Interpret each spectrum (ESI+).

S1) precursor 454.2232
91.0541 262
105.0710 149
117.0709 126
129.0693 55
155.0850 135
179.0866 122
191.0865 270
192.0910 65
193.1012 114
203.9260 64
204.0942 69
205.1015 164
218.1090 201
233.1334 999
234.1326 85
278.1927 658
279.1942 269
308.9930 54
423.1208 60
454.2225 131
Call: Likely C[N+](C)(CCC=C1c2ccccc2CCc2ccccc21)C1OC(C(=O)[O-])C(O)C(O)C1O (C26H31NO6, [M+H]+). Eluted at 284 s.
Annotated peaks: 91.0541: C7H7+ benzyl/tropylium | 105.0710: C8H9+ | 117.0709: C9H9+ | 179.0866: C14H11+ | 191.0865: C15H11+ | 193.1012: C15H13+ | 205.1015: C16H13+ | 233.1334: C18H17+ | 278.1927: C20H24N+ | 454.2225: C26H32NO6+ precursor
Possible structures for C26H31NO6 [M+H]+ (probability): C[N+](C)(CCC=C1c2ccccc2CCc2ccccc21)C1OC(C(=O)[O-])C(O)C(O)C1O (0.76) | something else (0.24)

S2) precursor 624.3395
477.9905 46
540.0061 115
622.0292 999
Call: Ion formula probably C32H50NO11+. This spectrum alone may not be enough to confirm it. Much of the strong signal is not assigned to this ion. Eluted at 306 s.

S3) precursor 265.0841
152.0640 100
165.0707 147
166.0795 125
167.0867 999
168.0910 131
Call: Candidate ion formulas, none certain: C15H14NaO3+, score 0.14. Eluted at 340 s.

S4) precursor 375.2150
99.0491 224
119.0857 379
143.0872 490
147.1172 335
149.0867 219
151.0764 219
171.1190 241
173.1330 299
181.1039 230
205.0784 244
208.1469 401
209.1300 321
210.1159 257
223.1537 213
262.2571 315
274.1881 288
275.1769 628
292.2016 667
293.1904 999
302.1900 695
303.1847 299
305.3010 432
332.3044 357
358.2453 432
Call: Small ions: 171.1190 C13H15+, 147.1172 C11H15+, 143.0872 C11H11+, 119.0857 C9H11+. Eluted at 364 s.

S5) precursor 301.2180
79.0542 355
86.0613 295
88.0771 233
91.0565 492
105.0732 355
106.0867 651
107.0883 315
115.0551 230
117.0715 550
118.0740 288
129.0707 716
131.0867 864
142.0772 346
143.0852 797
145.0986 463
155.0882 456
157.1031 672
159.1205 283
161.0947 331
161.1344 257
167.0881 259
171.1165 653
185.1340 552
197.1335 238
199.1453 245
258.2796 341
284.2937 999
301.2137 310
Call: Composition C20H29O2+; not identified further. This scan alone may not settle the call. Eluted at 384 s.

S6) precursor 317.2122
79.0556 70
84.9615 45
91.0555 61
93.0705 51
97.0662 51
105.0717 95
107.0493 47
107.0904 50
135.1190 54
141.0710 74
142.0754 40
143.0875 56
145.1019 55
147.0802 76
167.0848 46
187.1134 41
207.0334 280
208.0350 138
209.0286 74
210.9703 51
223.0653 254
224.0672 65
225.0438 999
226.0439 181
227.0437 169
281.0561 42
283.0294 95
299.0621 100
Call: Likely formula C20H28O3 ([M+H]+, ion C20H29O3+). Much of the strong signal is not assigned to this ion. Eluted at 398 s.

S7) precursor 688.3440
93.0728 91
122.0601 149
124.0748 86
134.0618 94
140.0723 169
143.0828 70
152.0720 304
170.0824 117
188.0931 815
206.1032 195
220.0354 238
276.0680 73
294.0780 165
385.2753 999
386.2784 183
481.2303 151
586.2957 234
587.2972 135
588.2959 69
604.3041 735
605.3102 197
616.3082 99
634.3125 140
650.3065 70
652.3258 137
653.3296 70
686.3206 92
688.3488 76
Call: Tentatively CCC=CCC=CCC=CCC=CCC=CCC=CCCC(=O)OC(CO)COP(=O)(O)OCCNCC1(O)OCC(O)C(O)C1O or a related isomer (C33H54NO12P, [M+H]+). Eluted at 399 s.
Annotated peaks: 122.0601: C7H8NO+ | 134.0618: C8H8NO+ | 140.0723: C7H10NO2+ | 152.0720: C8H10NO2+ | 170.0824: C8H12NO3+ | 188.0931: C8H14NO4+ | 206.1032: C8H16NO5+ | 276.0680: C17H10NO3+ | 294.0780: C17H12NO4+ | 586.2957: C32H45NO7P+ | 588.2959: C28H47NO10P+ | 616.3082: C33H47NO8P+ (H8O4 lost) | 634.3125: C30H51O12P+• | 652.3258: C33H51NO10P+ (2 H2O lost) | 688.3488: C33H55NO12P+ precursor
Possible structures for C33H54NO12P [M+H]+ (probability): CCC=CCC=CCC=CCC=CCC=CCC=CCCC(=O)OC(CO)COP(=O)(O)OCCNCC1(O)OCC(O)C(O)C1O (0.37) | CCC=CCC=CCC=CCC=CCC=CCC=CCCC(=O)OCC(O)COP(=O)(O)OCCNCC1(O)OCC(O)C(O)C1O (0.33) | something else (0.30)

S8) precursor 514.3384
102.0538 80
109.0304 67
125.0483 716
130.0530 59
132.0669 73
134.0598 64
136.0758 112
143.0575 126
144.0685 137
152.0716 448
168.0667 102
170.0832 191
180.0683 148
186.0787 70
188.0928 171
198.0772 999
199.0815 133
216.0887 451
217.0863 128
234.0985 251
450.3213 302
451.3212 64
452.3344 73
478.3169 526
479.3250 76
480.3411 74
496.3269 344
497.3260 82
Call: Ion formula probably C27H48NO8+. Eluted at 412 s.
Annotated peaks: 125.0483: C6H7NO2+• | 132.0669: C5H10NO3+ | 136.0758: C8H10NO+ | 152.0716: C8H10NO2+ | 168.0667: C8H10NO3+ | 170.0832: C8H12NO3+ | 188.0928: C8H14NO4+ | 198.0772: C9H12NO4+ | 216.0887: C9H14NO5+ | 217.0863: C13H13O3+ | 234.0985: C9H16NO6+ | 478.3169: C27H44NO6+ (2 H2O lost) | 496.3269: C27H46NO7+ (H2O lost)

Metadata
Species: Homo sapiens
Mass spectrometer: maXis
Clinical group: HIV-, Lifetime MDD
Material: blood plasma
Project: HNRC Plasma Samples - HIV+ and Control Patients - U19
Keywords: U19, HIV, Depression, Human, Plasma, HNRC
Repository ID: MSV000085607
